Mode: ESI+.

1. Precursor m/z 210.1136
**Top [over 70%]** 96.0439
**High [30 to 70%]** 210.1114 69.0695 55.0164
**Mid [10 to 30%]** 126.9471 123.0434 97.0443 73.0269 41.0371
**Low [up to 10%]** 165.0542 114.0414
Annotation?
Likely formula C11H15NO3 ([M+H]+, ion C11H16NO3+). RT = 128 s.
Ranked candidates for C11H15NO3 [M+H]+: 6-(4-oxo-1-pyridinyl)hexanoic acid, O=C(O)CCCCCn1ccc(=O)cc1 29% | 6-pyridin-4-yloxyhexanoic acid, O=C(O)CCCCCOc1ccncc1 13% | 2-(3-hydroxypyridin-1-ium-1-yl)-4-methylpentanoate, CC(C)CC(C(=O)[O-])[n+]1cccc(O)c1 5% | 6-pyridin-3-yloxyhexanoic acid, O=C(O)CCCCCOc1cccnc1 4% | other 49%
Peaks: 69.0695 C5H9+ (C6H7NO3 lost) | 73.0269 C3H5O2+ (C8H11NO lost) | 96.0439 C5H6NO+ (C6H10O2 lost) | 123.0434 C7H7O2+ (C4H9NO lost) | 165.0542 C9H9O3+ (C2H7N lost) | 210.1114 precursor

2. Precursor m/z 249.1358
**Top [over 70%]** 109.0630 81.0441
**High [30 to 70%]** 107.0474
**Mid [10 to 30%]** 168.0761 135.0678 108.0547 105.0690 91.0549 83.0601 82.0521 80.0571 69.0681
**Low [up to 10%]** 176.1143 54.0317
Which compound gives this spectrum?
Fragments with one fitting formula: 105.0690 C8H9+, 83.0601 C4H7N2+, 81.0441 C4H5N2+. Ranked ion formulas (unconfirmed): C12H17N4O2+ (68% of fragment height). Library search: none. RT = 128 s

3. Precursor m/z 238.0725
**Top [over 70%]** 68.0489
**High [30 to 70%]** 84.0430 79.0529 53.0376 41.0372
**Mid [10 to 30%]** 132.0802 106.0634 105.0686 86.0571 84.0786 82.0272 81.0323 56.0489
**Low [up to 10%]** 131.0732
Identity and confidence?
Likely formula C11H11NO5 ([M+H]+, ion C11H12NO5+). A better scan would help confirm this. RT = 133 s.
Ranked candidates for C11H11NO5 [M+H]+: O=C(CN1C(=O)CCC1C(=O)O)c1ccco1 47% | other 53%
Peaks: 53.0376 C4H5+ (C7H7NO5 lost) | 56.0489 C3H6N+ (C8H6O5 lost) | 68.0489 C4H6N+ (C7H6O5 lost) | 79.0529 C6H7+ (C5H5NO5 lost) | 81.0323 C5H5O+ (C6H7NO4 lost) | 82.0272 C4H4NO+ (C7H8O4 lost) | 84.0430 C4H6NO+ (C7H6O4 lost) | 105.0686 C8H9+ (C3H3NO5 lost) | 106.0634 C7H8N+ (C4H4O5 lost) | 132.0802 C9H10N+ (C2H2O5 lost)

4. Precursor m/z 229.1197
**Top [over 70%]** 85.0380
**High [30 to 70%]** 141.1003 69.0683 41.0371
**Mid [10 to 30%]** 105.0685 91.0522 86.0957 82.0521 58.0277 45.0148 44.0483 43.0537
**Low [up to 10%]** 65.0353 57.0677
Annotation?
Composition C10H17N2O4+; not identified further. A better scan would help confirm this. RT = 131 s

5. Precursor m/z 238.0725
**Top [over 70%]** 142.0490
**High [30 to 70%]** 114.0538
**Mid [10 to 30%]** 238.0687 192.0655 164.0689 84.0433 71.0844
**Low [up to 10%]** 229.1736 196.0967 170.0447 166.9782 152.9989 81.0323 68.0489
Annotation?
Tentatively O=C(CN1C(=O)CCC1C(=O)O)c1ccco1 (C11H11NO5, [M+H]+). Likely class: Carboxylic acids and derivatives. RT = 133 s.
Ranked candidates for C11H11NO5 [M+H]+: O=C(CN1C(=O)CCC1C(=O)O)c1ccco1 67% | other 33%
Peaks: 68.0489 C4H6N+ (C7H6O5 lost) | 81.0323 C5H5O+ (C6H7NO4 lost) | 84.0433 C4H6NO+ (C7H6O4 lost) | 114.0538 C5H8NO2+ (C6H4O3 lost) | 142.0490 C6H8NO3+ (C5H4O2 lost) | 164.0689 C9H10NO2+ (C2H2O3 lost) | 170.0447 C7H8NO4+ (C4H4O lost) | 192.0655 C10H10NO3+ (CH2O2 lost) | 238.0687 precursor

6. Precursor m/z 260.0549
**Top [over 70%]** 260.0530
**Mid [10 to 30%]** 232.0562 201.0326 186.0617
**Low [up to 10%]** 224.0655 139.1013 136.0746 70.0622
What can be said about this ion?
Best ion formula, uncertain: C6H15NO8P+. A better scan would help confirm this. RT = 134 s

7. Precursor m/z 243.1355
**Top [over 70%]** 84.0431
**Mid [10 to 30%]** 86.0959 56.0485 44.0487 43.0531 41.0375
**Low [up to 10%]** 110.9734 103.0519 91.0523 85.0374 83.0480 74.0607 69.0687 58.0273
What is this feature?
Likely formula C11H18N2O4 ([M+H]+, ion C11H19N2O4+). RT = 136 s.
Ranked candidates: Pyroglutamylleucine, CC(C)CC(NC(=O)C1CCC(=O)N1)C(=O)O as [M+H]+ 16% | CC(C)CC1NC(=O)C(CCC(=O)O)NC1=O as [M+H]+ 4% | Glu-Leu, CC(C)CC(NC(=O)C(N)CCC(=O)O)C(=O)O as [M+H-H2O]+ 3% | other 77%
Peaks: 41.0375 C3H5+ | 43.0531 C3H7+ | 44.0487 C2H6N+ (C9H13NO4 lost) | 56.0485 C3H6N+ (C8H13NO4 lost) | 69.0687 C5H9+ (C6H10N2O4 lost) | 83.0480 C5H7O+ (C6H12N2O3 lost) | 84.0431 C4H6NO+ (C7H13NO3 lost) | 86.0959 C5H12N+ (C6H7NO4 lost)

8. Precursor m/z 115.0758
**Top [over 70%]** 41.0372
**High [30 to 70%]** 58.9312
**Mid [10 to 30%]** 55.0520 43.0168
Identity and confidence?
[M+H]+ of C6H10O2, probably Gamma-Caprolactone, CCC1CCC(=O)O1. RT = 123 s.
Ranked candidates for C6H10O2 [M+H]+: Gamma-Caprolactone, CCC1CCC(=O)O1 90% | other 10%
Peaks: 41.0372 C3H5+ (C3H6O2 lost) | 43.0168 C2H3O+ (C4H8O lost)

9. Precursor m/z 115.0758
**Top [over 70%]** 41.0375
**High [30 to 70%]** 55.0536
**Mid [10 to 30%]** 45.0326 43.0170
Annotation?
Tentatively Gamma-Caprolactone, CCC1CCC(=O)O1 (C6H10O2, [M+H]+). RT = 122 s.
Ranked candidates for C6H10O2 [M+H]+: Gamma-Caprolactone, CCC1CCC(=O)O1 51% | 5-Hexanolide, CC1CCCC(=O)O1 4% | other 45%
Peaks: 41.0375 C3H5+ (C3H6O2 lost) | 43.0170 C2H3O+ (C4H8O lost) | 45.0326 C2H5O+ (C4H6O lost) | 55.0536 C4H7+ (C2H4O2 lost)

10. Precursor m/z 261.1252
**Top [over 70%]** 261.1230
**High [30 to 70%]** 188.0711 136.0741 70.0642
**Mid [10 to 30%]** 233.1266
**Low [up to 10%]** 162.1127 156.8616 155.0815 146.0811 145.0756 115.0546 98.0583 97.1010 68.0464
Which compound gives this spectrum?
Composition C14H17N2O3+; not identified further. Likely class: Carboxylic acids and derivatives. RT = 141 s.
Peaks: 70.0642 C4H8N+ (C10H9NO3 lost) | 97.1010 C7H13+ (C7H4N2O3 lost) | 98.0583 C5H8NO+ (C9H9NO2 lost) | 136.0741 C8H10NO+ (C6H7NO2 lost) | 145.0756 C9H9N2+ (C5H8O3 lost) | 146.0811 C6H12NO3+ (C8H5N lost) | 155.0815 C7H11N2O2+ (C7H6O lost) | 233.1266 C13H17N2O2+ (CO lost) | 261.1230 precursor

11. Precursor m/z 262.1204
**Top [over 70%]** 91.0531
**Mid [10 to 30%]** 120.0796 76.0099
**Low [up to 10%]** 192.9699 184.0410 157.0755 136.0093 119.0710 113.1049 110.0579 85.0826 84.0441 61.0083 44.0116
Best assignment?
Likely formula C13H15N3O3 ([M+H]+, ion C13H16N3O3+). RT = 126 s.
Peaks: 91.0531 C7H7+ (C6H9N3O3 lost) | 120.0796 C8H10N+ (C5H6N2O3 lost) | 157.0755 C10H9N2+ (C3H7NO3 lost)

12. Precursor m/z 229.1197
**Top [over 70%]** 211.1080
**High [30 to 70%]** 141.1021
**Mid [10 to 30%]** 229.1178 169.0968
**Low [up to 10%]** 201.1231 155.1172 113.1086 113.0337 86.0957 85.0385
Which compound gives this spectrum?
Likely formula C10H16N2O4 ([M+H]+, ion C10H17N2O4+). RT = 122 s

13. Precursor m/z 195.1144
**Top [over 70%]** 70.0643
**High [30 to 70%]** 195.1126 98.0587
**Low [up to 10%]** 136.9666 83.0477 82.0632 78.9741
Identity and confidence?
[M+H]+ of C10H14N2O2; probably O=C1C2CCCN2C(=O)C2CCCN12 or a near isomer. RT = 118 s.
Ranked candidates for C10H14N2O2 [M+H]+: O=C1C2CCCN2C(=O)C2CCCN12 72% | other 28%
Peaks: 70.0643 C4H8N+ (C6H7NO2 lost) | 83.0477 C5H7O+ (C5H8N2O lost) | 98.0587 C5H8NO+ (C5H7NO lost) | 195.1126 precursor

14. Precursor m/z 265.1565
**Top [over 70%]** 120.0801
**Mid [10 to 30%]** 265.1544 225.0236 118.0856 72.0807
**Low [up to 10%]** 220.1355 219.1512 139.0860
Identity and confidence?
[M+H]+ of C14H20N2O3; probably Phenylalanylvaline, CC(C)C(NC(=O)C(N)Cc1ccccc1)C(=O)O or a near isomer. Likely class: Carboxylic acids and derivatives. RT = 127 s.
Ranked candidates for C14H20N2O3 [M+H]+: Phenylalanylvaline, CC(C)C(NC(=O)C(N)Cc1ccccc1)C(=O)O 78% | other 22%
Peaks: 72.0807 C4H10N+ (C10H11NO3 lost) | 118.0856 C5H12NO2+ (C9H9NO lost) | 120.0801 C8H10N+ (C6H11NO3 lost) | 139.0860 C7H11N2O+ (C7H10O2 lost) | 265.1544 precursor

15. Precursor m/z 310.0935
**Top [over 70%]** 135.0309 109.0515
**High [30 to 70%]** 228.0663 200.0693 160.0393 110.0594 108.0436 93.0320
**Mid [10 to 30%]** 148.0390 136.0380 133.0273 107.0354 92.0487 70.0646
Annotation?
Best ion formula, uncertain: C14H16NO7+. RT = 133 s.
Peaks: 70.0646 C4H8N+ | 92.0487 C6H6N+ | 93.0320 C6H5O+ | 107.0354 C6H5NO+• | 108.0436 C6H6NO+ | 109.0515 C6H7NO+• | 110.0594 C6H8NO+ | 133.0273 C8H5O2+ (C6H11NO5 lost) | 135.0309 C7H5NO2+• | 136.0380 C7H6NO2+ (C7H10O5 lost) | 148.0390 C8H6NO2+ (C6H10O5 lost) | 160.0393 C9H6NO2+ (C5H10O5 lost) | 200.0693 C12H10NO2+ (C2H6O5 lost)

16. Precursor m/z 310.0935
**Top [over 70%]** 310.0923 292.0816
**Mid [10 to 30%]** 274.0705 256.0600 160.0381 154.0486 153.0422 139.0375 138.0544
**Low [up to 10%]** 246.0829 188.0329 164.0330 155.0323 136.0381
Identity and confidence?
Likely formula C14H15NO7 ([M+H]+, ion C14H16NO7+). RT = 132 s.
Peaks: 136.0381 C7H6NO2+ (C7H10O5 lost) | 138.0544 C7H8NO2+ (C7H8O5 lost) | 139.0375 C7H7O3+ (C7H9NO4 lost) | 154.0486 C7H8NO3+ (C7H8O4 lost) | 155.0323 C7H7O4+ (C7H9NO3 lost) | 160.0381 C9H6NO2+ (C5H10O5 lost) | 164.0330 C8H6NO3+ (C6H10O4 lost) | 256.0600 C14H10NO4+ (3 H2O lost) | 274.0705 C14H12NO5+ (2 H2O lost) | 292.0816 C14H14NO6+ (H2O lost) | 310.0923 precursor

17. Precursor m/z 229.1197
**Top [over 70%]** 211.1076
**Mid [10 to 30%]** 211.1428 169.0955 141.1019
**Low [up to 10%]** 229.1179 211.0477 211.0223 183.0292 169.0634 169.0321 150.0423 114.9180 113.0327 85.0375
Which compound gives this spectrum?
Likely formula C10H16N2O4 ([M+H]+, ion C10H17N2O4+). Likely class: Carboxylic acids and derivatives. A better scan would help confirm this. RT = 130 s.
Ranked candidates for C10H16N2O4 [M+H]+: 2-(5-butan-2-yl-3,6-dioxopiperazin-2-yl)acetic acid, CCC(C)C1NC(=O)C(CC(=O)O)NC1=O (in silico) 9% | CC(C)CC1NC(=O)C(CC(=O)O)NC1=O 8% | other 83%
Peaks: 141.1019 C7H13N2O+ (C3H4O3 lost) | 169.0955 C8H13N2O2+ (C2H4O2 lost) | 211.1076 C10H15N2O3+ (H2O lost) | 229.1179 precursor

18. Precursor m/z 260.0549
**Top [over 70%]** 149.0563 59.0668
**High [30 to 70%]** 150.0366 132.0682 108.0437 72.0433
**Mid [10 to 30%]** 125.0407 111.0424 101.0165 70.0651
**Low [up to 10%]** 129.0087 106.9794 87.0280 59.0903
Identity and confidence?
Best ion formula, uncertain: C6H15NO8P+. A better scan would help confirm this. RT = 134 s

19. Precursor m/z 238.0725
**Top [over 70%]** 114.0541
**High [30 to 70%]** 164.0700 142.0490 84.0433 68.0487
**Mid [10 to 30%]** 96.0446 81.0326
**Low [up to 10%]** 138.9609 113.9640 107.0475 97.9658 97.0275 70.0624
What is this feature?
Tentatively O=C(CN1C(=O)CCC1C(=O)O)c1ccco1 (C11H11NO5, [M+H]+). Likely class: Carboxylic acids and derivatives. RT = 131 s.
Ranked candidates for C11H11NO5 [M+H]+: O=C(CN1C(=O)CCC1C(=O)O)c1ccco1 53% | other 47%
Peaks: 68.0487 C4H6N+ (C7H6O5 lost) | 81.0326 C5H5O+ (C6H7NO4 lost) | 84.0433 C4H6NO+ (C7H6O4 lost) | 96.0446 C5H6NO+ (C6H6O4 lost) | 97.0275 C5H5O2+ (C6H7NO3 lost) | 107.0475 C7H7O+ (C4H5NO4 lost) | 114.0541 C5H8NO2+ (C6H4O3 lost) | 142.0490 C6H8NO3+ (C5H4O2 lost) | 164.0700 C9H10NO2+ (C2H2O3 lost)

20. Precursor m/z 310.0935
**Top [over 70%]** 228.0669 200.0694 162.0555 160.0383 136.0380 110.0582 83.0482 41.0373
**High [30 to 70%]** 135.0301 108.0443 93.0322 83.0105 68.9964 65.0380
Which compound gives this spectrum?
Best ion formula, uncertain: C14H16NO7+. RT = 134 s.
Peaks: 41.0373 C3H5+ | 65.0380 C5H5+ | 68.9964 C3HO2+ | 83.0482 C5H7O+ | 93.0322 C6H5O+ | 108.0443 C6H6NO+ | 135.0301 C7H5NO2+• | 136.0380 C7H6NO2+ (C7H10O5 lost) | 160.0383 C9H6NO2+ (C5H10O5 lost) | 200.0694 C12H10NO2+ (C2H6O5 lost)

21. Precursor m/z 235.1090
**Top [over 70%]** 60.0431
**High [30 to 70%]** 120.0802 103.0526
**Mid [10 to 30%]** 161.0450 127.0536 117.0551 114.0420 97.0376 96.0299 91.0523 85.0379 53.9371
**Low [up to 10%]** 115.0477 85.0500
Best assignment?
Likely formula C12H14N2O3 ([M+H]+, ion C12H15N2O3+). A better scan would help confirm this. RT = 127 s.
Ranked candidates for C12H14N2O3 [M+H]+: CYCLO(-PHE-SER), O=C1NC(Cc2ccccc2)C(=O)NC1CO 11% | other 89%
Peaks: 60.0431 C2H6NO+ (C10H9NO2 lost) | 103.0526 C8H7+ (C4H8N2O3 lost) | 120.0802 C8H10N+ (C4H5NO3 lost) | 127.0536 C10H7+ (C2H8N2O3 lost)

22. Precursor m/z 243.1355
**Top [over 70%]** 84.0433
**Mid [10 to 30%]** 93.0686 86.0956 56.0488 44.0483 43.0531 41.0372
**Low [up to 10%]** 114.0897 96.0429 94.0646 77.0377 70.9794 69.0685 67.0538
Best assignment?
Likely formula C11H18N2O4 ([M+H]+, ion C11H19N2O4+). Likely class: Carboxylic acids and derivatives. RT = 135 s.
Ranked candidates: Pyroglutamylleucine, CC(C)CC(NC(=O)C1CCC(=O)N1)C(=O)O as [M+H]+ 16% | CC(C)CC1NC(=O)C(CCC(=O)O)NC1=O as [M+H]+ 4% | Glu-Leu, CC(C)CC(NC(=O)C(N)CCC(=O)O)C(=O)O as [M+H-H2O]+ 3% | other 77%
Peaks: 43.0531 C3H7+ | 44.0483 C2H6N+ (C9H13NO4 lost) | 56.0488 C3H6N+ (C8H13NO4 lost) | 67.0538 C5H7+ (C6H12N2O4 lost) | 69.0685 C5H9+ (C6H10N2O4 lost) | 84.0433 C4H6NO+ (C7H13NO3 lost) | 86.0956 C5H12N+ (C6H7NO4 lost) | 93.0686 C7H9+ (C4H10N2O4 lost) | 96.0429 C5H6NO+ (C6H13NO3 lost) | 114.0897 C6H12NO+ (C5H7NO3 lost)

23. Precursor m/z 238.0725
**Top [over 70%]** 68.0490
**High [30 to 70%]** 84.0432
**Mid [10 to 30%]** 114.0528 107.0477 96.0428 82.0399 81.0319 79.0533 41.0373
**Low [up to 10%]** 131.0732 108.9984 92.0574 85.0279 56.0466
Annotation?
Tentatively O=C(CN1C(=O)CCC1C(=O)O)c1ccco1 (C11H11NO5, [M+H]+). Likely class: Carboxylic acids and derivatives. A better scan would help confirm this. RT = 131 s.
Ranked candidates for C11H11NO5 [M+H]+: O=C(CN1C(=O)CCC1C(=O)O)c1ccco1 64% | other 36%
Peaks: 41.0373 C3H5+ (C8H7NO5 lost) | 68.0490 C4H6N+ (C7H6O5 lost) | 79.0533 C6H7+ (C5H5NO5 lost) | 81.0319 C5H5O+ (C6H7NO4 lost) | 84.0432 C4H6NO+ (C7H6O4 lost) | 85.0279 C4H5O2+ (C7H7NO3 lost) | 96.0428 C5H6NO+ (C6H6O4 lost) | 107.0477 C7H7O+ (C4H5NO4 lost)

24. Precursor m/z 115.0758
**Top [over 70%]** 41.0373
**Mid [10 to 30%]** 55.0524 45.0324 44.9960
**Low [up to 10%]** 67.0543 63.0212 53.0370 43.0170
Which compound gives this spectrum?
Tentatively Gamma-Caprolactone, CCC1CCC(=O)O1 or a related isomer (C6H10O2, [M+H]+). RT = 120 s.
Ranked candidates for C6H10O2 [M+H]+: Gamma-Caprolactone, CCC1CCC(=O)O1 33% | Caprolactone, O=C1CCCCCO1 6% | Cyclopentanecarboxylic acid, O=C(O)C1CCCC1 4% | other 57%
Peaks: 41.0373 C3H5+ (C3H6O2 lost) | 43.0170 C2H3O+ (C4H8O lost) | 44.9960 CHO2+ (C5H10 lost) | 45.0324 C2H5O+ (C4H6O lost) | 67.0543 C5H7+ (CH4O2 lost)

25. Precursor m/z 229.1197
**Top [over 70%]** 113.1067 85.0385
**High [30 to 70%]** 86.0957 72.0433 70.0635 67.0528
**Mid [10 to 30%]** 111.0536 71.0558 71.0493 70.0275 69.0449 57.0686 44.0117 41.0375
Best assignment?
Likely formula C10H16N2O4 ([M+H]+, ion C10H17N2O4+). Likely class: Carboxylic acids and derivatives. A better scan would help confirm this. RT = 129 s.
Ranked candidates for C10H16N2O4 [M+H]+: 2-(5-butan-2-yl-3,6-dioxopiperazin-2-yl)acetic acid, CCC(C)C1NC(=O)C(CC(=O)O)NC1=O (in silico) 9% | CC(C)CC1NC(=O)C(CC(=O)O)NC1=O 8% | other 83%
Peaks: 41.0375 C3H5+ (C7H12N2O4 lost) | 57.0686 C4H9+ (C6H8N2O4 lost) | 67.0528 C5H7+ (C5H10N2O4 lost) | 69.0449 C3H5N2+ (C7H12O4 lost) | 70.0275 C3H4NO+ (C7H13NO3 lost) | 71.0493 C4H7O+ (C6H10N2O3 lost) | 72.0433 C3H6NO+ (C7H11NO3 lost) | 85.0385 C3H5N2O+ (C7H12O3 lost) | 86.0957 C5H12N+ (C5H5NO4 lost) | 111.0536 C5H7N2O+ (C5H10O3 lost) | 113.1067 C6H13N2+ (C4H4O4 lost)

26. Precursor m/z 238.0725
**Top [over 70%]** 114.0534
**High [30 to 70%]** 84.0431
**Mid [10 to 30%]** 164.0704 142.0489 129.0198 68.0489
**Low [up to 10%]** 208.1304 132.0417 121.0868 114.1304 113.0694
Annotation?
Tentatively O=C(CN1C(=O)CCC1C(=O)O)c1ccco1 (C11H11NO5, [M+H]+). RT = 133 s.
Ranked candidates for C11H11NO5 [M+H]+: O=C(CN1C(=O)CCC1C(=O)O)c1ccco1 51% | other 49%
Peaks: 68.0489 C4H6N+ (C7H6O5 lost) | 84.0431 C4H6NO+ (C7H6O4 lost) | 114.0534 C5H8NO2+ (C6H4O3 lost) | 142.0489 C6H8NO3+ (C5H4O2 lost) | 164.0704 C9H10NO2+ (C2H2O3 lost)

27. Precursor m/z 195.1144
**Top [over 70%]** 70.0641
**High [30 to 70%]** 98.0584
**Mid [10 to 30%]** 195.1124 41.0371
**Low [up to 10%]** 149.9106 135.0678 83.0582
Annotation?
Tentatively O=C1C2CCCN2C(=O)C2CCCN12 or a related isomer (C10H14N2O2, [M+H]+). RT = 120 s.
Ranked candidates for C10H14N2O2 [M+H]+: O=C1C2CCCN2C(=O)C2CCCN12 67% | other 33%
Peaks: 70.0641 C4H8N+ (C6H7NO2 lost) | 98.0584 C5H8NO+ (C5H7NO lost) | 195.1124 precursor

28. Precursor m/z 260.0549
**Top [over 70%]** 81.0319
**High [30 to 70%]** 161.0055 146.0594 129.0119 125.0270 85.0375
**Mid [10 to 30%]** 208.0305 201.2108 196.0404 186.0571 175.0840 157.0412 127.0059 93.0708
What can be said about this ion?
Composition C11H11NNaO5+; not identified further. Another ion of the same compound would help confirm this. RT = 131 s

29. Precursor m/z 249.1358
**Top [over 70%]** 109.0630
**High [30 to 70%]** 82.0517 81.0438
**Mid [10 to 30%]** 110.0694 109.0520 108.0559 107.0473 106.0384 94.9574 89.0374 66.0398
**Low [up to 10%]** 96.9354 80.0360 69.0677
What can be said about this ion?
Fragments with one fitting formula: 89.0374 C7H5+, 81.0438 C4H5N2+. Ranked ion formulas (unconfirmed): C12H17N4O2+ (68% of fragment height). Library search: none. RT = 129 s

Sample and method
Organism: Aspergillus parvulus
Acquired on: 6545 Q-TOF LC/MS
Study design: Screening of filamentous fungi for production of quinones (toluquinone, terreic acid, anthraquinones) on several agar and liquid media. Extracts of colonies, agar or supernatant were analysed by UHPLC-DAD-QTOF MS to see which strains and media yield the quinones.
Setting: agar plate screening
Medium: malt extract autolysate agar (Oxoid)
Strain: IBT 22039
Study: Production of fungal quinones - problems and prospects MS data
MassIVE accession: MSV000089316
